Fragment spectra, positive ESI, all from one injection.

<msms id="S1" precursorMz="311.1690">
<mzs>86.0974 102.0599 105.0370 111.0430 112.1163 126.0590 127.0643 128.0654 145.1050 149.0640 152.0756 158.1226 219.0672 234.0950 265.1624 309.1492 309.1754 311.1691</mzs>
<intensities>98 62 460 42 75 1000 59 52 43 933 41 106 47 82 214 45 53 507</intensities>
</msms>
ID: Precursor loses CH2O2 to 265.1624. Small ions: 86.0974 C5H12N+. RT = 181 s

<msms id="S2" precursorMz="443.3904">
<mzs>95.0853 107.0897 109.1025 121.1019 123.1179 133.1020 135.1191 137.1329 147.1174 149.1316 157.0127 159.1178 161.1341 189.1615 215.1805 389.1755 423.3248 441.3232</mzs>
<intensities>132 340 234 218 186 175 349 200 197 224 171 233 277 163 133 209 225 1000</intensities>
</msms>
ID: Best ion formula, uncertain: C30H51O2+. RT = 495 s

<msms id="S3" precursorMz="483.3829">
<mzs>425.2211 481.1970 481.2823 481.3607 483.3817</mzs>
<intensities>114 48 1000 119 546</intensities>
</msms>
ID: Best ion formula, uncertain: C30H52NaO3+. This scan alone may not settle the call. Some main peaks are unassigned, so the spectrum may be mixed. RT = 493 s

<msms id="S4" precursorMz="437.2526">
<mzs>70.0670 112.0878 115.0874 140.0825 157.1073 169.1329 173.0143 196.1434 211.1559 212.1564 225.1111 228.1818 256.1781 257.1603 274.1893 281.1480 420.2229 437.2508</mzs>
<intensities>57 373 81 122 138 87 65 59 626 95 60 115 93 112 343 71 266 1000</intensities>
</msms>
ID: Ion C20H33N6O5+, likely [M+H]+ of C20H32N6O5; structure open. Class: Polypeptides. RT = 29 s.
Peaks: 70.0670 C4H8N+; 112.0878 C5H10N3+; 115.0874 C5H11N2O+; 140.0825 C6H10N3O+; 157.1073 C6H13N4O+; 169.1329 C9H17N2O+; 211.1559 C10H19N4O+; 228.1818 C10H22N5O+; 256.1781 C11H22N5O2+; 281.1480 C14H21N2O4+; 420.2229 C20H30N5O5+ (NH3 lost); 437.2508 C20H33N6O5+ (precursor)
Structure candidates for C20H32N6O5 [M+H]+, most likely first: Arg-Val-Tyr, CC(C)C(NC(=O)C(N)CCCN=C(N)N)C(=O)NC(Cc1ccc(O)cc1)C(=O)O, p=0.48; none of these, p=0.52

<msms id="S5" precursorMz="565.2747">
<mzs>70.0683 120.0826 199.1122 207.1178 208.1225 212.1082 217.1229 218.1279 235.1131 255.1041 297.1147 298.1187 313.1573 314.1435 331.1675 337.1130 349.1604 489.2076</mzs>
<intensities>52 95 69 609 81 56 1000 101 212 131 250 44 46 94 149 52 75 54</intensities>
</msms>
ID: Formula candidates: C28H41N2O10+ (97% of fragment height). RT = 144 s

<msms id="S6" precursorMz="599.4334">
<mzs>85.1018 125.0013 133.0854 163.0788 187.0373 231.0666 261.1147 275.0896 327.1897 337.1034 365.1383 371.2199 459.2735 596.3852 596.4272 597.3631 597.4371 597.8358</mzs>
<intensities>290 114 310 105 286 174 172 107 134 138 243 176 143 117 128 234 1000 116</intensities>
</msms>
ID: Small ions: 85.1018 C6H13+. RT = 526 s

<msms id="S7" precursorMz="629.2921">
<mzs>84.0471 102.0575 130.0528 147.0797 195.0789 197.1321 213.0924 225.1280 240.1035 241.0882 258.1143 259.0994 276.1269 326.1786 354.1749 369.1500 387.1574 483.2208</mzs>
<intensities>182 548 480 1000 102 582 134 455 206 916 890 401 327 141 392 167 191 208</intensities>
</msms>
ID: Formula candidates: C29H45N2O13+ (90% of fragment height). Assuming C29H45N2O13+: main product ions: 387.1574 C13H27N2O11+, 369.1500 C13H25N2O10+, 354.1749 C14H28NO9+, 258.1143 C15H16NO3+, 241.0882 C15H13O3+, 240.1035 C15H14NO2+, 225.1280 C16H17O+, 213.0924 C14H13O2+, 197.1321 C15H17+, 147.0797 C10H11O+. RT = 144 s

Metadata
Species: Homo sapiens
Acquired on: maXis
Preparation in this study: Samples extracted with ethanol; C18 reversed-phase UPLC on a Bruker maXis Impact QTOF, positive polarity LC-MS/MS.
Material: oral cavity swab
Clinical group: healthy late preterm infant
Method: C18 RP-UPLC maXis Impact positive mode
Accession: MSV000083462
